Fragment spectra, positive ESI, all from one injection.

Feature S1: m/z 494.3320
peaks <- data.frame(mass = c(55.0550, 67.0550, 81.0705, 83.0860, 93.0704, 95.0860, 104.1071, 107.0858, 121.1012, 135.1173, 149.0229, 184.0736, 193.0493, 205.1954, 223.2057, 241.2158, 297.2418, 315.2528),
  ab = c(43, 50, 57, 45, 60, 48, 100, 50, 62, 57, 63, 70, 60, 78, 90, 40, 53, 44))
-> Candidate ion formulas, none certain: C24H48NO9+, score 0.78. Assuming C24H48NO9+: main product ions: 315.2528 C18H35O4+, 297.2418 C18H33O3+, 241.2158 C15H29O2+, 223.2057 C15H27O+, 205.1954 C15H25+, 193.0493 C10H9O4+, 149.0229 C8H5O3+, 135.1173 C10H15+, 121.1012 C9H13+, 107.0858 C8H11+, 95.0860 C7H11+, 93.0704 C7H9+, 83.0860 C6H11+, 81.0705 C6H9+, 67.0550 C5H7+, 55.0550 C4H7+. CE 27.5.

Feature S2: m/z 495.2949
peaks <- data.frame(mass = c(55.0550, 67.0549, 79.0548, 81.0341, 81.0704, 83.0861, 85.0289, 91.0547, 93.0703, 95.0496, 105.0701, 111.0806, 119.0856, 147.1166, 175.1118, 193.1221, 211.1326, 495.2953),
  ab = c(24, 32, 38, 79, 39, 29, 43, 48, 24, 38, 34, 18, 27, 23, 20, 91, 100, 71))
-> Best ion formula, uncertain: C27H43O8+. CE 27.5.
Fragment ions: m/z 55.0550 C4H7+ | m/z 67.0549 C5H7+ | m/z 79.0548 C6H7+ | m/z 81.0341 C5H5O+ | m/z 81.0704 C6H9+ | m/z 83.0861 C6H11+ | m/z 85.0289 C4H5O2+ | m/z 91.0547 C7H7+ | m/z 93.0703 C7H9+ | m/z 95.0496 C6H7O+ | m/z 105.0701 C8H9+ | m/z 111.0806 C7H11O+ | m/z 119.0856 C9H11+ | m/z 147.1166 C11H15+ | m/z 175.1118 C12H15O+ | m/z 193.1221 C12H17O2+ | m/z 211.1326 C12H19O3+ | m/z 495.2953 precursor

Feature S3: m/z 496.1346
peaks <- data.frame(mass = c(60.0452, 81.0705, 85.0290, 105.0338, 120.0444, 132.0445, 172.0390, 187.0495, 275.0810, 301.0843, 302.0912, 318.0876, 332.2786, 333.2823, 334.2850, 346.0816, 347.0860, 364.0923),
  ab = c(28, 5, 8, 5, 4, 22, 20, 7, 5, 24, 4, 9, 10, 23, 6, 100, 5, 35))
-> Precursor loses C5H8O4 to 364.0923. Fragments with one fitting formula: 85.0290 C4H5O2+. CE 27.5.

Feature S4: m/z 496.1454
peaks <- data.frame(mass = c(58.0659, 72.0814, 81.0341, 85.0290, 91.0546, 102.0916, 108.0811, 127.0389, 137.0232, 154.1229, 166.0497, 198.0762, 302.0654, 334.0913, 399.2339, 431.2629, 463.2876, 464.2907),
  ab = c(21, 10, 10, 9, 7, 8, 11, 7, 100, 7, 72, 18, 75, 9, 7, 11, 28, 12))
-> [M+H]+ of C22H25NO12; a weak lead is COC(=O)c1ccc(O)c(OC)c1NC(=O)c1cc(O)ccc1OC1OC(CO)C(O)C(O)C1O or something close to it. Likely class: Organooxygen compounds. CE 27.5.
Fragment ions: m/z 58.0659 C3H8N+ | m/z 72.0814 C4H10N+ | m/z 81.0341 C5H5O+ | m/z 85.0290 C4H5O2+ | m/z 91.0546 C7H7+ | m/z 102.0916 C5H12NO+ | m/z 108.0811 C7H10N+ | m/z 127.0389 C6H7O3+ | m/z 137.0232 C7H5O3+ | m/z 154.1229 C9H16NO+ | m/z 166.0497 C8H8NO3+ | m/z 198.0762 C9H12NO4+ | m/z 302.0654 C15H12NO6+ (loss of C7H14O6) | m/z 334.0913 C16H16NO7+ (loss of C6H10O5)

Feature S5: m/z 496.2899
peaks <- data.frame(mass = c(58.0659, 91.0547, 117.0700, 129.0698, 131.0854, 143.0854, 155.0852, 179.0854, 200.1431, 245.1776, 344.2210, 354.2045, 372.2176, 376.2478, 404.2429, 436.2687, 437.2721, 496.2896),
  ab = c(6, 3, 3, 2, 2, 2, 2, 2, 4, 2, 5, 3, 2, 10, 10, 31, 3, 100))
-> Best ion formula, uncertain: C26H42NO8+. Likely class: Prenol lipids. CE 27.5.
Fragment ions: m/z 58.0659 C3H8N+ | m/z 91.0547 C7H7+ | m/z 117.0700 C9H9+ | m/z 129.0698 C10H9+ | m/z 131.0854 C10H11+ | m/z 143.0854 C11H11+ | m/z 155.0852 C12H11+ | m/z 179.0854 C14H11+ | m/z 200.1431 C14H18N+ | m/z 344.2210 C21H30NO3+ (loss of C5H12O5) | m/z 376.2478 C22H34NO4+ (loss of C4H8O4) | m/z 404.2429 C23H34NO5+ (loss of C3H8O3) | m/z 436.2687 C24H38NO6+ (loss of C2H4O2) | m/z 496.2896 precursor

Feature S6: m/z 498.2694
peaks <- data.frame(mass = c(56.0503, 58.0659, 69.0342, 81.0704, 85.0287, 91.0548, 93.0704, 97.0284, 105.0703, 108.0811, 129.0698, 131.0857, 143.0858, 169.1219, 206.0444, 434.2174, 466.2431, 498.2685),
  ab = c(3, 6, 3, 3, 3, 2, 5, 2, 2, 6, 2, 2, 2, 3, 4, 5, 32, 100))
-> Best ion formula, uncertain: C25H40NO9+. CE 27.5.
Fragment ions: m/z 56.0503 C3H6N+ | m/z 58.0659 C3H8N+ | m/z 69.0342 C4H5O+ | m/z 81.0704 C6H9+ | m/z 85.0287 C4H5O2+ | m/z 91.0548 C7H7+ | m/z 93.0704 C7H9+ | m/z 97.0284 C5H5O2+ | m/z 105.0703 C8H9+ | m/z 108.0811 C7H10N+ | m/z 129.0698 C10H9+ | m/z 131.0857 C10H11+ | m/z 143.0858 C11H11+ | m/z 169.1219 C10H17O2+ | m/z 206.0444 C10H8NO4+ | m/z 434.2174 C23H32NO7+ (loss of C2H8O2) | m/z 466.2431 C24H36NO8+ (loss of CH4O) | m/z 498.2685 precursor
Chance of each structure for C25H39NO9 [M+H]+: CCN1C2OC(=O)C3(CO)CCC(OC)C24C2CC5C(OC)CC(O)(C2C5OC)C1(O)C(OC)C34: 0.14 | CCN1C(=O)C2(CO)CCC(OC)C34C5CC6C(OC)CC(O)(C5C6OC)C(O)(OC13)C(OC)C24: 0.04 | not listed: 0.82

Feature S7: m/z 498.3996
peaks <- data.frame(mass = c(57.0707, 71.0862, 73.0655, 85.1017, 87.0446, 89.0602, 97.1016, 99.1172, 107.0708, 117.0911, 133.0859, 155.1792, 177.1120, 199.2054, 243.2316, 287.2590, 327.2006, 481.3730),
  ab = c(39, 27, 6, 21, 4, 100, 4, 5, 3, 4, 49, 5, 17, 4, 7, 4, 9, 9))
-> [M+NH4]+ of C25H52O8; a weak lead is CCCCCCCCCCCOCCOCCOCCOCCOCCOCCOCCO or something close to it. Likely class: Organooxygen compounds. CE 27.5.
Fragment ions: m/z 57.0707 C4H9+ | m/z 71.0862 C5H11+ | m/z 73.0655 C4H9O+ | m/z 85.1017 C6H13+ | m/z 89.0602 C4H9O2+ | m/z 97.1016 C7H13+ | m/z 99.1172 C7H15+ | m/z 133.0859 C6H13O3+ | m/z 155.1792 C11H23+ | m/z 177.1120 C8H17O4+ | m/z 243.2316 C15H31O2+ | m/z 327.2006 C14H31O8+ (loss of C11H25N) | m/z 481.3730 C25H53O8+ (loss of NH3)
Chance of each structure for C25H52O8 [M+NH4]+: CCCCCCCCCCOCC(C)OCCOCCOCCOCCOCCOCCO: 0.30 | CCCCCCCCCCCOCCOCCOCCOCCOCCOCCOCCO: 0.12 | not listed: 0.58

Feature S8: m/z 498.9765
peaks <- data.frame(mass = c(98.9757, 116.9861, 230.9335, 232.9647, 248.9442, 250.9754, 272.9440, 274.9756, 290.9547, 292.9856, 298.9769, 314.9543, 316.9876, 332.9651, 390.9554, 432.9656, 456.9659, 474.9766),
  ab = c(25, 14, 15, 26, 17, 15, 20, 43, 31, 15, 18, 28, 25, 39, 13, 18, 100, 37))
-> Likely inorganic or metal-containing ion. CE 27.5.

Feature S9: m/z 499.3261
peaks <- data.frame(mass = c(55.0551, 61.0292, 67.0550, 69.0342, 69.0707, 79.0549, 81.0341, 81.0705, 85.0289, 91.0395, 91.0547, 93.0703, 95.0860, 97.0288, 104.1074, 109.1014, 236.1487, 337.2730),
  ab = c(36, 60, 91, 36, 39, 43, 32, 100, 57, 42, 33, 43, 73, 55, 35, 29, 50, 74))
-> Precursor loses C6H10O5 to 337.2730. Fragments with one fitting formula: 109.1014 C8H13+, 104.1074 C5H14NO+, 97.0288 C5H5O2+, 95.0860 C7H11+, 93.0703 C7H9+, 91.0547 C7H7+, 91.0395 C3H7O3+, 85.0289 C4H5O2+, 81.0705 C6H9+, 81.0341 C5H5O+, 79.0549 C6H7+, 69.0707 C5H9+, 69.0342 C4H5O+, 67.0550 C5H7+, 61.0292 C2H5O2+. Often a marker: 104.1074 (choline), 91.0547 (benzyl or tropylium); isomers are possible. CE 27.5.

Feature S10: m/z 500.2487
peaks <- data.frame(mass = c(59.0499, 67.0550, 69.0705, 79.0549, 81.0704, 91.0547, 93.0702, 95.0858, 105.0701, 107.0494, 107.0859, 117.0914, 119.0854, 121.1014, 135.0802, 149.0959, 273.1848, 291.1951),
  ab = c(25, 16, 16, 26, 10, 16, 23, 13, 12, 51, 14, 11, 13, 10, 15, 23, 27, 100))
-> Best ion formula, uncertain: C24H38NO10+. CE 27.5.
Fragment ions: m/z 59.0499 C3H7O+ | m/z 67.0550 C5H7+ | m/z 69.0705 C5H9+ | m/z 79.0549 C6H7+ | m/z 81.0704 C6H9+ | m/z 91.0547 C7H7+ | m/z 93.0702 C7H9+ | m/z 95.0858 C7H11+ | m/z 105.0701 C8H9+ | m/z 107.0494 C7H7O+ | m/z 107.0859 C8H11+ | m/z 117.0914 C6H13O2+ | m/z 119.0854 C9H11+ | m/z 121.1014 C9H13+ | m/z 135.0802 C9H11O+ | m/z 149.0959 C10H13O+ | m/z 273.1848 C18H25O2+ | m/z 291.1951 C18H27O3+

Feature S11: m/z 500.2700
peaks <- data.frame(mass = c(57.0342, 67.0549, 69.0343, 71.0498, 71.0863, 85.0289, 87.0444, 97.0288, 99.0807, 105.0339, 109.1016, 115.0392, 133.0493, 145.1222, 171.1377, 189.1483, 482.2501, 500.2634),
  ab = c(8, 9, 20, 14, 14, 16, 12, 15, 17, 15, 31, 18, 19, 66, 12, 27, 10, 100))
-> Candidate ion formulas, none certain: C21H42NO12+, score 0.72. Assuming C21H42NO12+: fragments: 189.1483 C10H21O3+, 171.1377 C10H19O2+, 145.1222 C8H17O2+, 133.0493 C5H9O4+, 115.0392 C5H7O3+, 109.1016 C8H13+, 105.0339 C7H5O+, 99.0807 C6H11O+, 97.0288 C5H5O2+, 87.0444 C4H7O2+, 85.0289 C4H5O2+, 71.0863 C5H11+, 71.0498 C4H7O+, 69.0343 C4H5O+, 67.0549 C5H7+, 57.0342 C3H5O+. CE 27.5.

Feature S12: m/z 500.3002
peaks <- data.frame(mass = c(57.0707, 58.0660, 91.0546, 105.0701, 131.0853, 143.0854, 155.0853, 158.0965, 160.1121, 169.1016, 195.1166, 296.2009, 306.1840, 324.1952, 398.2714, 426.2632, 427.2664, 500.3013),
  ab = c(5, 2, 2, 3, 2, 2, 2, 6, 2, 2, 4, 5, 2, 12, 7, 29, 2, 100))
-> Best ion formula, uncertain: C29H42NO6+. CE 27.5.
Fragment ions: m/z 57.0707 C4H9+ | m/z 58.0660 C3H8N+ | m/z 91.0546 C7H7+ | m/z 105.0701 C8H9+ | m/z 131.0853 C10H11+ | m/z 143.0854 C11H11+ | m/z 155.0853 C12H11+ | m/z 158.0965 C11H12N+ | m/z 160.1121 C11H14N+ | m/z 169.1016 C13H13+ | m/z 195.1166 C15H15+ | m/z 296.2009 C20H26NO+ | m/z 324.1952 C21H26NO2+ (loss of C8H16O4) | m/z 426.2632 C26H36NO4+ (loss of C3H6O2) | m/z 500.3013 precursor

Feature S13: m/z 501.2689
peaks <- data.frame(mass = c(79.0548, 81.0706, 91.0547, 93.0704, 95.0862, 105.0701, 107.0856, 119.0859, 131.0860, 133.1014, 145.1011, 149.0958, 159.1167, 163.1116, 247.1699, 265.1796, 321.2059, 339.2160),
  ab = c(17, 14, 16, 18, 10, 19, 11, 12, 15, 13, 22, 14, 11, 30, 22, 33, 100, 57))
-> C25H41O10+; most likely C25H40O10 as [M+H]+. No structure assigned. Likely class: Fatty Acyls. CE 27.5.
Fragment ions: m/z 79.0548 C6H7+ | m/z 81.0706 C6H9+ | m/z 91.0547 C7H7+ | m/z 93.0704 C7H9+ | m/z 95.0862 C7H11+ | m/z 105.0701 C8H9+ | m/z 107.0856 C8H11+ | m/z 119.0859 C9H11+ | m/z 131.0860 C10H11+ | m/z 133.1014 C10H13+ | m/z 145.1011 C11H13+ | m/z 149.0958 C10H13O+ | m/z 159.1167 C12H15+ | m/z 163.1116 C11H15O+ | m/z 247.1699 C16H23O2+ | m/z 265.1796 C16H25O3+ | m/z 321.2059 C19H29O4+ (loss of C6H12O6) | m/z 339.2160 C19H31O5+ (loss of C6H10O5)

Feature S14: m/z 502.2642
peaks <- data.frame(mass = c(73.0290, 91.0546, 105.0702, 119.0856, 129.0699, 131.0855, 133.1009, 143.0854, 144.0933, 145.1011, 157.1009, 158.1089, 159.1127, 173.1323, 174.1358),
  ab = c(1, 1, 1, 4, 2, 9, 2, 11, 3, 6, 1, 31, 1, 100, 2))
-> Candidate ion formulas, none certain: C24H40NO10+, score 0.83. If right, neutral C24H36O10, [M+NH4]+. Assuming C24H40NO10+: main product ions: 173.1323 C13H17+, 145.1011 C11H13+, 143.0854 C11H11+, 131.0855 C10H11+, 119.0856 C9H11+. CE 27.5.

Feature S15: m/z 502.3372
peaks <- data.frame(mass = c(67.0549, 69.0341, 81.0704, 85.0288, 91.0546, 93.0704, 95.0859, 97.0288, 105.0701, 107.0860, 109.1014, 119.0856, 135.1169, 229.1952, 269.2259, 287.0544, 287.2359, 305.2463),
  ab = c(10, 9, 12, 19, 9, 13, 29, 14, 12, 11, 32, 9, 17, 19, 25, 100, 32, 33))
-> C26H48NO8+; most likely C26H44O8 as [M+NH4]+. No structure assigned. Likely class: Prenol lipids. CE 27.5.
Fragment ions: m/z 67.0549 C5H7+ | m/z 69.0341 C4H5O+ | m/z 81.0704 C6H9+ | m/z 85.0288 C4H5O2+ | m/z 91.0546 C7H7+ | m/z 93.0704 C7H9+ | m/z 95.0859 C7H11+ | m/z 97.0288 C5H5O2+ | m/z 105.0701 C8H9+ | m/z 107.0860 C8H11+ | m/z 109.1014 C8H13+ | m/z 119.0856 C9H11+ | m/z 135.1169 C10H15+ | m/z 229.1952 C17H25+ | m/z 269.2259 C20H29+
Chance of each structure for C26H44O8 [M+NH4]+: Darutoside, CC1(C(O)CO)C=C2CCC3C(C)(C)C(OC4OC(CO)C(O)C(O)C4O)CCC3(C)C2CC1: 0.20 | C=C1C(OC2OC(CO)C(O)C(O)C2O)CC2C(C)(C)C(O)CCC2(C)C1CCC(C)=CCO: 0.09 | C=C1CCC2C(C)(COC3OC(CO)C(O)C(O)C3O)CCCC2(C)C1CCC(=CCO)CO: 0.05 | CC1(O)CC23CCC4C(C)(CO)CC(OC5OC(CO)C(O)C(O)C5O)CC4(C)C2CCC1C3: 0.05 | CC1(CO)CCCC2(C)C1CCC13CC(CCC12)C(O)(COC1OC(CO)C(O)C(O)C1O)C3: 0.03 | not listed: 0.58

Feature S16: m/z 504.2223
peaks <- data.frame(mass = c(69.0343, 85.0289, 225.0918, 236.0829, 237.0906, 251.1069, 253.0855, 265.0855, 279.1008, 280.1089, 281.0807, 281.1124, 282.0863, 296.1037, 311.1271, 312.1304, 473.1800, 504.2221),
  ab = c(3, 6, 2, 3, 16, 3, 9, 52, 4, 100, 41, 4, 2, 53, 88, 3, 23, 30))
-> Precursor loses CH5N to 473.1800. Candidate ion formulas, none certain: C26H34NO9+, score 0.83. Assuming C26H34NO9+: assigned ions: 473.1800 C25H29O9+, 311.1271 C19H19O4+, 281.0807 C17H13O4+, 279.1008 C18H15O3+, 265.0855 C17H13O3+, 253.0855 C16H13O3+, 237.0906 C16H13O2+, 85.0289 C4H5O2+. CE 27.5.

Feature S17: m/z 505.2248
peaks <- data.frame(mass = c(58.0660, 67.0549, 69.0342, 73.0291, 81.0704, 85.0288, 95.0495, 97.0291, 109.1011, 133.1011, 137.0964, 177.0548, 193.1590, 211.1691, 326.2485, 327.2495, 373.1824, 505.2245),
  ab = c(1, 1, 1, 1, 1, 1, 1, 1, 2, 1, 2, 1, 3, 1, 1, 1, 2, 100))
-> Precursor loses C5H8O4 to 373.1824. Fragments with one fitting formula: 137.0964 C9H13O+, 133.1011 C10H13+, 109.1011 C8H13+, 97.0291 C5H5O2+, 95.0495 C6H7O+, 85.0288 C4H5O2+, 81.0704 C6H9+, 73.0291 C3H5O2+, 69.0342 C4H5O+, 67.0549 C5H7+. CE 27.5.

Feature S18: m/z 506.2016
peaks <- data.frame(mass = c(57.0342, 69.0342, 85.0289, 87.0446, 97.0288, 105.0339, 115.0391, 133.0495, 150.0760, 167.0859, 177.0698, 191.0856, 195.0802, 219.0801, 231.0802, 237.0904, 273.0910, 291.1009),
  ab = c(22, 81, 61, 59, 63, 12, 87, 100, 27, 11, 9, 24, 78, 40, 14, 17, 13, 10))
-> Best ion formula, uncertain: C25H32NO10+. This spectrum alone may not be enough to confirm it. CE 27.5.
Fragment ions: m/z 57.0342 C3H5O+ | m/z 69.0342 C4H5O+ | m/z 85.0289 C4H5O2+ | m/z 87.0446 C4H7O2+ | m/z 97.0288 C5H5O2+ | m/z 105.0339 C7H5O+ | m/z 115.0391 C5H7O3+ | m/z 133.0495 C5H9O4+ | m/z 150.0760 C5H12NO4+ | m/z 167.0859 C13H11+ | m/z 177.0698 C14H9+ | m/z 191.0856 C15H11+ | m/z 195.0802 C14H11O+ | m/z 219.0801 C16H11O+ | m/z 231.0802 C17H11O+ | m/z 237.0904 C16H13O2+ | m/z 273.0910 C19H13O2+

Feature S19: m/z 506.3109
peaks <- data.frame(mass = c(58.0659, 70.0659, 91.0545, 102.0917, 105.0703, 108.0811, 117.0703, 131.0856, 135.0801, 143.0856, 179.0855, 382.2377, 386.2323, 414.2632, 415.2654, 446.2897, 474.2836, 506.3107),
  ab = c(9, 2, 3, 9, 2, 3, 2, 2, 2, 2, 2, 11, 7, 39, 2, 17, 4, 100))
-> [M+H]+ of C28H43NO7; a weak lead is CCN1CC2(COC)CCC(OC(C)=O)C34C5CC6C(OC)CC(OC)(C(CC23)C14)C5C6OC(C)=O or something close to it. Likely class: Prenol lipids. CE 27.5.
Fragment ions: m/z 58.0659 C3H8N+ | m/z 70.0659 C4H8N+ | m/z 91.0545 C7H7+ | m/z 102.0917 C5H12NO+ | m/z 105.0703 C8H9+ | m/z 108.0811 C7H10N+ | m/z 117.0703 C9H9+ | m/z 131.0856 C10H11+ | m/z 135.0801 C9H11O+ | m/z 143.0856 C11H11+ | m/z 179.0855 C14H11+ | m/z 386.2323 C23H32NO4+ (loss of C5H12O3) | m/z 414.2632 C25H36NO4+ (loss of C3H8O3) | m/z 446.2897 C26H40NO5+ (loss of C2H4O2) | m/z 474.2836 C27H40NO6+ (loss of CH4O) | m/z 506.3107 precursor
Chance of each structure for C28H43NO7 [M+H]+: CCN1CC2(C)CCC(OC)C34C5CC6C(OC)CC(OC)(C5C6OC(C)=O)C(C(OC(C)=O)C23)C14: 0.13 | CCN1CC2(COC)CCC(OC(C)=O)C34C5CC6C(OC)CC(OC)(C(CC23)C14)C5C6OC(C)=O: 0.11 | CCN1CC2(COC)CCC(OC)C34C5CC6C(OC)CC(OC(C)=O)(C(CC23)C14)C5C6OC(C)=O (in silico): 0.05 | not listed: 0.71

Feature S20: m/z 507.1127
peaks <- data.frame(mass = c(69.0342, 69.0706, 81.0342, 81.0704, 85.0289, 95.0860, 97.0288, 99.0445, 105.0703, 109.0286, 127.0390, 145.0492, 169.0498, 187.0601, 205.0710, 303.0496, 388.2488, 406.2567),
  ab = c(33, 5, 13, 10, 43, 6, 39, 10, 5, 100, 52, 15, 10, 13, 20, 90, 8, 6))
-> [M+H]+ of C23H22O13; a weak lead is CC(=O)OC1C(Oc2c(-c3ccc(O)c(O)c3)oc3cc(O)cc(O)c3c2=O)OC(CO)C(O)C1O or something close to it. Likely class: Flavonoids. CE 27.5.
Fragment ions: m/z 69.0342 C4H5O+ | m/z 69.0706 C5H9+ | m/z 81.0342 C5H5O+ | m/z 81.0704 C6H9+ | m/z 85.0289 C4H5O2+ | m/z 95.0860 C7H11+ | m/z 97.0288 C5H5O2+ | m/z 99.0445 C5H7O2+ | m/z 105.0703 C8H9+ | m/z 109.0286 C6H5O2+ | m/z 127.0390 C6H7O3+ | m/z 145.0492 C6H9O4+ | m/z 169.0498 C8H9O4+ | m/z 187.0601 C8H11O5+ | m/z 205.0710 C8H13O6+ | m/z 303.0496 C15H11O7+

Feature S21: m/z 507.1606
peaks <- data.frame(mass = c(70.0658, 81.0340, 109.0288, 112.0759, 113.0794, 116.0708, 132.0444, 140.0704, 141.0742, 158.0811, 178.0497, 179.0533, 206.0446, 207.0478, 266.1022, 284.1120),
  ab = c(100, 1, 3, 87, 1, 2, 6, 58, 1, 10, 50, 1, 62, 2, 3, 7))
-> Candidate ion formulas, none certain: C23H27N2O11+, score 0.70. Assuming C23H27N2O11+: assigned ions: 284.1120 C13H18NO6+, 206.0446 C10H8NO4+, 178.0497 C9H8NO3+, 158.0811 C7H12NO3+, 140.0704 C7H10NO2+, 132.0444 C8H6NO+, 112.0759 C6H10NO+, 70.0658 C4H8N+. CE 27.5.

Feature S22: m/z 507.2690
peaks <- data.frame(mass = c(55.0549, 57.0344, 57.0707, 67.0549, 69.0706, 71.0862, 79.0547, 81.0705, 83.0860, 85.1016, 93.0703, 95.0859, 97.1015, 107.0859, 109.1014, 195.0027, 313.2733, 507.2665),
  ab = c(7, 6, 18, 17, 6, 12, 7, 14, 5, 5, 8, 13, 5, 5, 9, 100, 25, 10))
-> Probably LPG 16:0, C22H45O9P, as [M+Na]+. CE 27.5.
Fragment ions: m/z 55.0549 C4H7+ | m/z 57.0344 C3H5O+ | m/z 57.0707 C4H9+ | m/z 67.0549 C5H7+ | m/z 69.0706 C5H9+ | m/z 71.0862 C5H11+ | m/z 79.0547 C6H7+ | m/z 81.0705 C6H9+ | m/z 83.0860 C6H11+ | m/z 85.1016 C6H13+ | m/z 93.0703 C7H9+ | m/z 95.0859 C7H11+ | m/z 97.1015 C7H13+ | m/z 107.0859 C8H11+ | m/z 109.1014 C8H13+ | m/z 195.0027 C3H9NaO6P+ | m/z 313.2733 C19H37O3+ (loss of C3H8NaO6P) | m/z 507.2665 precursor

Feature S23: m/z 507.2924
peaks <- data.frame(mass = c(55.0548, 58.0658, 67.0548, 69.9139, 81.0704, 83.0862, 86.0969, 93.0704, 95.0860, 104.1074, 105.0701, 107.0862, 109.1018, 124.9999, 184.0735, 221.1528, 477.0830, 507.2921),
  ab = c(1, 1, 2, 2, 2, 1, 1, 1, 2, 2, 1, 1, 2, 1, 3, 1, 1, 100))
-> Fragments with one fitting formula: 109.1018 C8H13+, 107.0862 C8H11+, 105.0701 C8H9+, 104.1074 C5H14NO+, 95.0860 C7H11+, 93.0704 C7H9+, 86.0969 C5H12N+, 83.0862 C6H11+, 81.0704 C6H9+, 67.0548 C5H7+, 58.0658 C3H8N+, 55.0548 C4H7+. Often a marker: 104.1074 (choline); isomers are possible. CE 27.5.

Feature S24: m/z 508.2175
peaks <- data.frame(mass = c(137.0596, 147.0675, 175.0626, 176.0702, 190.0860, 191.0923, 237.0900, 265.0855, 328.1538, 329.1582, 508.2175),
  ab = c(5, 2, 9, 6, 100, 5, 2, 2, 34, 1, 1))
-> Precursor loses C6H12O6 to 328.1538. Candidate ion formulas, none certain: C25H34NO10+, score 0.88. Assuming C25H34NO10+: fragments: 328.1538 C19H22NO4+, 190.0860 C11H12NO2+, 176.0702 C10H10NO2+, 137.0596 C8H9O2+. CE 27.5.

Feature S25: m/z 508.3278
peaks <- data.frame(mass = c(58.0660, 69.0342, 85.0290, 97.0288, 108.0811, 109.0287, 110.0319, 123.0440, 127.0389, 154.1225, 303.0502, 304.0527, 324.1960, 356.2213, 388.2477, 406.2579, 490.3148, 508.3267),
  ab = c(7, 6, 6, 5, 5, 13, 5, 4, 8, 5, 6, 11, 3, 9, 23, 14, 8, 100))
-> Best ion formula, uncertain: C28H46NO7+. CE 27.5.
Fragment ions: m/z 58.0660 C3H8N+ | m/z 69.0342 C4H5O+ | m/z 85.0290 C4H5O2+ | m/z 97.0288 C5H5O2+ | m/z 108.0811 C7H10N+ | m/z 109.0287 C6H5O2+ | m/z 123.0440 C7H7O2+ | m/z 127.0389 C6H7O3+ | m/z 154.1225 C9H16NO+ | m/z 356.2213 C19H32O6+• | m/z 388.2477 C23H34NO4+ (loss of C5H12O3) | m/z 406.2579 C23H36NO5+ (loss of C5H10O2) | m/z 490.3148 C28H44NO6+ (loss of H2O) | m/z 508.3267 precursor

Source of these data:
Organism listed for the study: Aconitum carmichaelii
Acquired on: Q Exactive
Data set: Reference metabolome of Aconitum carmichaelii, several tissues, redundant spectra removed
